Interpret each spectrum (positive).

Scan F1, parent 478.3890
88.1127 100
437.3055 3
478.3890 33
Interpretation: Best ion formula, uncertain: C29H52NO4+. RT = 3.4 min.
Peak formulas, by exact mass: 478.3890: C29H52NO4+ (precursor); 88.1127: C5H14N+

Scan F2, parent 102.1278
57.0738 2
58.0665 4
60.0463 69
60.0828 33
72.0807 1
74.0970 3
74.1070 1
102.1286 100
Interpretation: Best ion formula, uncertain: C6H16N+. RT = 3.4 min

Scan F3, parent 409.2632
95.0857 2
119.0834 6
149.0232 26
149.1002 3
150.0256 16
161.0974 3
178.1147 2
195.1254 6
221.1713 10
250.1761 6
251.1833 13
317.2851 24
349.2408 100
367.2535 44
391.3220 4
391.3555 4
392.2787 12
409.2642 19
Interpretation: Precursor loses C2H2O to 367.2535, C2H4O2 to 349.2408. No formula scored well. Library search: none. RT = 3.5 min

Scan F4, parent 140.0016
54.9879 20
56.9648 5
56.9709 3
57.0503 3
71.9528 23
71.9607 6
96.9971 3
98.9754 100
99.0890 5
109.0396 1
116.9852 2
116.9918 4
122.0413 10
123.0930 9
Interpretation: Reads as inorganic or metal-containing ion. RT = 3.5 min

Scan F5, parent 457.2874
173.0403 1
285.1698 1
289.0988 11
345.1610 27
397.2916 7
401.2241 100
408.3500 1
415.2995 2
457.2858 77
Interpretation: Ion C28H42O3P+, likely [M+H]+ of C28H41O3P; structure open. RT = 3.8 min.
Peak formulas, by exact mass: 457.2858: C28H42O3P+ (precursor); 401.2241: C24H34O3P+; 345.1610: C20H26O3P+; 289.0988: C16H18O3P+
Ranked candidates for C28H41O3P [M+H]+: 0.27 CC(C)(C)c1cc(C(C)(C)C)c2op(O)oc3c(C(C)(C)C)cc(C(C)(C)C)cc3c2c1; 0.73 not listed

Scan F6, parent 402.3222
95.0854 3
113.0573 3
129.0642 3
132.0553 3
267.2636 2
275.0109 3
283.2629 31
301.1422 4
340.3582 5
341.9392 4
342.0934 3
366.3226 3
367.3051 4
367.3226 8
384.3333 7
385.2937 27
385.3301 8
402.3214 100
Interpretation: Precursor loses NH3 to 385.2937. Small ions: 95.0854 C7H11+. Ranked ion formulas (unconfirmed): C22H44NO5+ 0.45. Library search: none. RT = 4.0 min

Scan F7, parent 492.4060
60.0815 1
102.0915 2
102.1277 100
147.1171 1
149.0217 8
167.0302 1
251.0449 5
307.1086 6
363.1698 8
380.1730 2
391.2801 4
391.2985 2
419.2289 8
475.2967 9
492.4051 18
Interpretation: Small ions: 102.1277 C6H16N+. Ranked ion formulas (unconfirmed): C30H54NO4+ 0.24. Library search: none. RT = 4.1 min

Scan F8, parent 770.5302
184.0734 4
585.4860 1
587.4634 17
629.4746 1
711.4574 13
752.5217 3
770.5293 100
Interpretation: Precursor loses H2O to 752.5217, C3H9N to 711.4574. No formula scored well. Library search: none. RT = 4.2 min

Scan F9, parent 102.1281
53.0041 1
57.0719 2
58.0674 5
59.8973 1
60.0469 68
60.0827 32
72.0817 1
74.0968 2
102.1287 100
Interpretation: Best ion formula, uncertain: C6H16N+. RT = 4.3 min

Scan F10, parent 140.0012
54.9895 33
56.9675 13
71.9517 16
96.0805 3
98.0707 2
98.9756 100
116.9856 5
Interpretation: Reads as inorganic or metal-containing ion. RT = 4.3 min

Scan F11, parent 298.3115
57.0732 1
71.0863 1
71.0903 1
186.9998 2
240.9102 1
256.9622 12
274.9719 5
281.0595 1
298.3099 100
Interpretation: Best ion formula, uncertain: C19H40NO+. This scan alone may not settle the call. RT = 4.3 min

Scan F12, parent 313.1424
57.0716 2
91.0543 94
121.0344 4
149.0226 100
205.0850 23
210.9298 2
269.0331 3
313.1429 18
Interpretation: [M+H]+ of C19H20O4; a weak lead is Benzyl butyl phthalate, CCCCOC(=O)c1ccccc1C(=O)OCc1ccccc1 or something close to it. Likely class: Benzene and substituted derivatives. RT = 4.3 min.
Peak formulas, by exact mass: 313.1429: C19H21O4+ (precursor); 205.0850: C12H13O3+; 149.0226: C8H5O3+; 91.0543: C7H7+
Ranked candidates for C19H20O4 [M+H]+: 0.51 Benzyl butyl phthalate, CCCCOC(=O)c1ccccc1C(=O)OCc1ccccc1; 0.49 not listed

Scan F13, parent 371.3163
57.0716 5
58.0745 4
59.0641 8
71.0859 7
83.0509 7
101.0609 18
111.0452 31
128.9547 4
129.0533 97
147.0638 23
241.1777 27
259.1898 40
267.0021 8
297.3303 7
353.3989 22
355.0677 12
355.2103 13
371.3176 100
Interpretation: Composition C22H43O4+; not identified further. This scan alone may not settle the call. RT = 4.3 min

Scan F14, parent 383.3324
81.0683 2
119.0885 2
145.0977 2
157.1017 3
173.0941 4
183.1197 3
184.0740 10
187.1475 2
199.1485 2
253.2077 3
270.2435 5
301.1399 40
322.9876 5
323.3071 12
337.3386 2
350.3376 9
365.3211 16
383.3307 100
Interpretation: Best ion formula, uncertain: C27H43O+. This scan alone may not settle the call. RT = 4.3 min

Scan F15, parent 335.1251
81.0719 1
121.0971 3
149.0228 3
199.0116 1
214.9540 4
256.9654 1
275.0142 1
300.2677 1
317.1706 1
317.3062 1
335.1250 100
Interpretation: Composition C19H20NaO4+; not identified further. This ion alone may not settle the call. RT = 4.4 min

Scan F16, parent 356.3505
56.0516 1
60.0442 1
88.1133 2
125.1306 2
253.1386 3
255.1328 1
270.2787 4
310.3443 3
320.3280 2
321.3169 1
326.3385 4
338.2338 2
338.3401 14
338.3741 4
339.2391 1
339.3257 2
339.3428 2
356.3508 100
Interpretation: Best ion formula, uncertain: C22H46NO2+. RT = 4.4 min

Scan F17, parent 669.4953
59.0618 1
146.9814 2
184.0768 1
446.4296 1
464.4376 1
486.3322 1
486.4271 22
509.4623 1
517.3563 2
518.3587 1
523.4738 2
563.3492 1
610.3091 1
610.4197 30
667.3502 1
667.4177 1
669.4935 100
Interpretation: Tentatively the lipid SM 30:1;O2 (C35H71N2O6P, [M+Na]+). RT = 4.4 min.
Peak formulas, by exact mass: 669.4935: C35H71N2NaO6P+ (precursor); 610.4197: C32H62NNaO6P+; 146.9814: C2H5NaO4P+

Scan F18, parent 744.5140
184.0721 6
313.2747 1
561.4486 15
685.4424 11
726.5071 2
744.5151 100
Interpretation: Tentatively the lipid PC 30:0;O (C38H76NO9P, [M+Na]+). This ion alone may not settle the call. RT = 4.4 min.
Peak formulas, by exact mass: 744.5151: C38H76NNaO9P+ (precursor); 726.5071: C38H74NNaO8P+; 685.4424: C35H67NaO9P+; 313.2747: C19H37O3+

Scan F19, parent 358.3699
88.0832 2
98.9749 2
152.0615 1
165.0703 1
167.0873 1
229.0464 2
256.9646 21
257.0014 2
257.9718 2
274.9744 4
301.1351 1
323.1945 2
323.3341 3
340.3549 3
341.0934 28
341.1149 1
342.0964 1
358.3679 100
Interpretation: Best ion formula, uncertain: C22H48NO2+. RT = 4.4 min

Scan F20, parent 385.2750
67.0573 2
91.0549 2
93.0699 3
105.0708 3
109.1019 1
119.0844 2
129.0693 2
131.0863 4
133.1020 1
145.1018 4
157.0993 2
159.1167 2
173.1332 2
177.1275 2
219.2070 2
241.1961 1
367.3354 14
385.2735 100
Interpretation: Small ions: 173.1332 C13H17+, 159.1167 C12H15+, 145.1018 C11H13+, 129.0693 C10H9+, 109.1019 C8H13+, 93.0699 C7H9+, 91.0549 C7H7+. Possible markers: 91.0549 (benzyl or tropylium). No formula scored well. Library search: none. RT = 4.4 min

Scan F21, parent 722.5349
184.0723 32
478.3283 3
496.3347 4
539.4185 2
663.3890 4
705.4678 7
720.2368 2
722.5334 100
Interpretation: Tentatively the lipid PC 30:0;O (C38H76NO9P, [M+H]+). RT = 4.4 min.
Peak formulas, by exact mass: 722.5334: C38H77NO9P+ (precursor); 478.3283: C24H49NO6P+; 184.0723: C5H15NO4P+

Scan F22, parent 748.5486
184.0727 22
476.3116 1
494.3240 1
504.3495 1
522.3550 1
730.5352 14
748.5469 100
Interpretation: Best ion formula, uncertain: C40H79NO9P+. RT = 4.5 min.
Peak formulas, by exact mass: 748.5469: C40H79NO9P+ (precursor); 730.5352: C40H77NO8P+; 494.3240: C24H49NO7P+; 184.0727: C5H15NO4P+

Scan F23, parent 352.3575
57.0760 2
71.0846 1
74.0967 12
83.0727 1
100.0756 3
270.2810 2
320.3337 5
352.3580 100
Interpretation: Best ion formula, uncertain: C23H46NO+. RT = 4.5 min.
Peak formulas, by exact mass: 352.3580: C23H46NO+ (precursor); 100.0756: C5H10NO+; 74.0967: C4H12N+; 71.0846: C5H11+

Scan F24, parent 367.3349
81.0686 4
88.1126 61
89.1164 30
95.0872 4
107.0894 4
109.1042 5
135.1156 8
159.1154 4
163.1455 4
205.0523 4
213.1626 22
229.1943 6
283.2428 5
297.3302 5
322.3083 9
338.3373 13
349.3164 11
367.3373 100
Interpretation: Best ion formula, uncertain: C27H43+. This scan alone may not settle the call. RT = 4.5 min

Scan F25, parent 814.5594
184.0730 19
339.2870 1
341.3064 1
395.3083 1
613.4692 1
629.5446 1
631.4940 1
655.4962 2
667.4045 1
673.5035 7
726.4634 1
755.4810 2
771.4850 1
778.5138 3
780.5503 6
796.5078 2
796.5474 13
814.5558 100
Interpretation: Best ion formula, uncertain: C44H81NO10P+. Likely class: Glycerophospholipids. RT = 4.5 min.
Peak formulas, by exact mass: 814.5558: C44H81NO10P+ (precursor); 796.5474: C44H79NO9P+; 778.5138: C44H75O9P+•; 755.4810: C41H72O10P+; 655.4962: C41H67O6+; 631.4940: C39H67O6+; 339.2870: C21H39O3+; 184.0730: C5H15NO4P+

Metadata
Source: Homo sapiens
Method: QTOF positive mode
Medium: delipidated serum DMEM
Dose: 200 uM
Genotype: empty vector
Strain: Huh7 Lok cell line
Time: 24 h
Treatment: oleic acid
Material: cells
Study: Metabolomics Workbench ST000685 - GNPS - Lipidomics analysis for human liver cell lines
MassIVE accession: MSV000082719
